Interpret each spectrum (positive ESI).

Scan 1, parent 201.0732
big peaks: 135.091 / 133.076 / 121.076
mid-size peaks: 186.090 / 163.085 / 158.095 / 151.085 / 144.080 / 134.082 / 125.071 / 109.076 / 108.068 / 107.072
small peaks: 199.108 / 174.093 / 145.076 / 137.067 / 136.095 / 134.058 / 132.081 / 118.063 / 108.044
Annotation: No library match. No confident formula. Low-mass fragments fit 133.076 C8H9N2+, 125.071 C6H9N2O+, 121.076 C7H9N2+, 109.076 C6H9N2+, 108.044 C6H6NO+. Elutes at 0.4 min.

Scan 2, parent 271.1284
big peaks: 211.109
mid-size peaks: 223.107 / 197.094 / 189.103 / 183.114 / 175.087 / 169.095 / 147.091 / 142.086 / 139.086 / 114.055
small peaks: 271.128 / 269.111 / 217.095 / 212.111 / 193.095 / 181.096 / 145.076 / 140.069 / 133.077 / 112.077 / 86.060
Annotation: The ion is C12H19N2O5+. A better scan would help confirm this. Elutes at 0.4 min.

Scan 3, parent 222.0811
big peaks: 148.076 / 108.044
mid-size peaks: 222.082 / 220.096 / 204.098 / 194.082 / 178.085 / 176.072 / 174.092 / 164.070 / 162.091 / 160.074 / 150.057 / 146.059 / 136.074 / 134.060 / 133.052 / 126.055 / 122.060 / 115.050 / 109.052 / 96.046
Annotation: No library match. No confident formula. Elutes at 0.5 min.

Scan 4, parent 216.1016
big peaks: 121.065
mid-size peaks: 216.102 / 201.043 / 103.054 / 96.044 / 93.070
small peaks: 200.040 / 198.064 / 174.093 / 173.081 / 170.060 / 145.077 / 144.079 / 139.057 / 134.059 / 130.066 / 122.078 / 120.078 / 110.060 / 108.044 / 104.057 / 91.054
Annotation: Likely formula C13H13NO2 ([M+H]+, ion C13H14NO2+). (p = 0.72). Elutes at 0.7 min.
Peak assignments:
- 216.102 C13H14NO2+ precursor
- 170.060 C11H8NO+ loss of C2H6O
- 134.059 C8H8NO+ loss of C5H6O
- 121.065 C8H9O+ loss of C5H5NO
- 110.060 C6H8NO+
- 108.044 C6H6NO+
- 103.054 C8H7+
- 96.044 C5H6NO+
- 93.070 C7H9+
- 91.054 C7H7+
Candidates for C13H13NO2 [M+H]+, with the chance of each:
- CC12C=CC(=O)N1C(c1ccccc1)CO2, p=7%
- 4-(2-pyridin-2-yloxyethyl)phenol, Oc1ccc(CCOc2ccccn2)cc1, p=4%
- something else, p=89%

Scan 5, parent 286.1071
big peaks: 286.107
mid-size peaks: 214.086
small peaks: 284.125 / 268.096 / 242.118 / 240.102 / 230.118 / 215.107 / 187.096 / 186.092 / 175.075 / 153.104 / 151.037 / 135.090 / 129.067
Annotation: Tentative composition C16H16NO4+. (p = 0.74). Elutes at 1.8 min.
Peak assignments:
- 286.107 C16H16NO4+ precursor
- 268.096 C16H14NO3+ loss of H2O
- 242.118 C15H16NO2+ loss of CO2
- 240.102 C15H14NO2+ loss of CH2O2
- 230.118 C14H16NO2+ loss of C2O2
- 215.107 C14H15O2+ loss of C2HNO2
- 214.086 C13H12NO2+ loss of C3H4O2
- 175.075 C11H11O2+

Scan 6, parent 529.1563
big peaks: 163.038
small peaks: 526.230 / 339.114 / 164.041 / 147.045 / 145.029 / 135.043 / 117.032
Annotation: Tentative composition C23H29O14+. (p = 0.55). Elutes at 1.8 min.
Peak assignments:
- 145.029 C9H5O2+
- 135.043 C8H7O2+

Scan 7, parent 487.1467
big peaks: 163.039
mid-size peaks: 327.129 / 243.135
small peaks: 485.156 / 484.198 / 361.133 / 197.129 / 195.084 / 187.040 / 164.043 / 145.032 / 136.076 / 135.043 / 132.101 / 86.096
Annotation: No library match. Ranked ion formulas (unconfirmed): C23H27N4O4S2+ (90% of fragment height). Low-mass fragments fit 136.076 C8H10NO+. Elutes at 2.9 min.

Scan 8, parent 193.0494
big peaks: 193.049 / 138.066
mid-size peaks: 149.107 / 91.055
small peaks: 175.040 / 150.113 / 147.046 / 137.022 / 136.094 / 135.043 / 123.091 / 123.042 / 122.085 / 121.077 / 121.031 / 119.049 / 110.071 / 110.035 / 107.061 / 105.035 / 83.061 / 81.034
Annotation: Likely formula C10H8O4 ([M+H]+, ion C10H9O4+). Elutes at 3.2 min.

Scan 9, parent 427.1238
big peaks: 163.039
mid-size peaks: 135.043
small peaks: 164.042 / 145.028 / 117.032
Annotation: Tentatively O=C(C=Cc1ccc(O)c(O)c1)OCC1OC(OC2COC(=O)C2)C(O)C(O)C1O or a related isomer (C19H22O11, [M+H]+). (p = 0.51). Elutes at 3.5 min.
Peak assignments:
- 145.028 C9H5O2+
- 135.043 C8H7O2+
Candidates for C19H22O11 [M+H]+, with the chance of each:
- O=C(C=Cc1ccc(O)c(O)c1)OCC1OC(OC2COC(=O)C2)C(O)C(O)C1O, p=30%
- something else, p=70%

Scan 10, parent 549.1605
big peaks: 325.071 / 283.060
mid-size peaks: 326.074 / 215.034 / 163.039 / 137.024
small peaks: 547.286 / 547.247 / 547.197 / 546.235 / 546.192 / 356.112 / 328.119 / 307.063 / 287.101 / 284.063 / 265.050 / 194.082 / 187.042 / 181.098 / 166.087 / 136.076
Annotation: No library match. No confident formula. Low-mass fragments fit 166.087 C9H12NO2+, 136.076 C8H10NO+. Elutes at 3.8 min.

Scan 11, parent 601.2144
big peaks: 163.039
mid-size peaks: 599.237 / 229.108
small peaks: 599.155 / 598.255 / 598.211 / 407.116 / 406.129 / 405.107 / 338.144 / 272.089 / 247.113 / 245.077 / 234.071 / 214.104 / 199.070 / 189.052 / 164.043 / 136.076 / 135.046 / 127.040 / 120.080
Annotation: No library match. No confident formula. Low-mass fragments fit 136.076 C8H10NO+, 127.040 C6H7O3+. Elutes at 4.0 min.

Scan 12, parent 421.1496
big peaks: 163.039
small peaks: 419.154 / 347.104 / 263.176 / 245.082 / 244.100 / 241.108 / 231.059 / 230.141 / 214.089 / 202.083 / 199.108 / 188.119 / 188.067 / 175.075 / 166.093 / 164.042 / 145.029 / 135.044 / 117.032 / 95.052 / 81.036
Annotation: The ion is C21H25O9+. A better scan would help confirm this. (p = 0.92). Elutes at 4.3 min.
Peak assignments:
- 175.075 C11H11O2+
- 135.044 C8H7O2+
- 117.032 C8H5O+

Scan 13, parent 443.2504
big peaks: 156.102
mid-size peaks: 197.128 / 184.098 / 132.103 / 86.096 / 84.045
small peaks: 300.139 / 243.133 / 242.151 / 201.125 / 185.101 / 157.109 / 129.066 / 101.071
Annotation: Tentative composition C20H35N4O7+. (p = 0.59). Elutes at 4.7 min.
Peak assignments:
- 243.133 C11H19N2O4+
- 201.125 C12H15N3+•
- 197.128 C10H17N2O2+
- 157.109 C6H13N4O+
- 156.102 C8H14NO2+
- 129.066 C5H9N2O2+
- 101.071 C4H9N2O+
- 86.096 C5H12N+
- 84.045 C4H6NO+

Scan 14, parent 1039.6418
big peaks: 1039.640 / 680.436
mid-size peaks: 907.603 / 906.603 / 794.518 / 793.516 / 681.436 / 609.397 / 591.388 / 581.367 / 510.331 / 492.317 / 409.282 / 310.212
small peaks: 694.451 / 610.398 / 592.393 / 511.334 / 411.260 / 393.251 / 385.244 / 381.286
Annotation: Tentative composition C49H87N10O14+. (p = 0.65). Elutes at 4.7 min.
Peak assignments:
- 1039.640 C49H87N10O14+ precursor
- 310.212 C16H28N3O3+

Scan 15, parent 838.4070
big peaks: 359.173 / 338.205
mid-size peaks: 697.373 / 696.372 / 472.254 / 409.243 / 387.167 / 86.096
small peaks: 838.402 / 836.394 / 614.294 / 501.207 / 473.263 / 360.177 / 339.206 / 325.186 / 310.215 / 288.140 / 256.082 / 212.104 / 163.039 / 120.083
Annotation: Tentative composition C46H56N5O10+. This ion alone may not settle the call. (p = 0.50). Elutes at 4.8 min.
Peak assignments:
- 838.402 C46H56N5O10+ precursor
- 501.207 C34H29O4+
- 473.263 C26H37N2O6+
- 387.167 C19H23N4O5+
- 288.140 C8H22N3O8+
- 86.096 C5H12N+

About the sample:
Source given for the study: food metagenome
Instrument: maXis
Sample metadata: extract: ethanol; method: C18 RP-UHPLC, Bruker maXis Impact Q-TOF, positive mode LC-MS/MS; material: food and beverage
Dataset: Global Foodomics dataset 3500
